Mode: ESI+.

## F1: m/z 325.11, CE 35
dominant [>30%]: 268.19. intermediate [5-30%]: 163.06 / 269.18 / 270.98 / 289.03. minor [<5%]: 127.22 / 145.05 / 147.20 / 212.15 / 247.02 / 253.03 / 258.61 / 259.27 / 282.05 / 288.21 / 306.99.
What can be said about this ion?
Ion formula probably C12H21O10+. This spectrum alone may not be enough to confirm it. RT = 6.8 min

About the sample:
Study organism: Spinacia oleracea
MS platform: LTQ-FT (Thermo Fisher Scientific)
Sample: tissue: leaf; organism: Spinacia oleracea; cultivar: Kurohaminstarland
Title: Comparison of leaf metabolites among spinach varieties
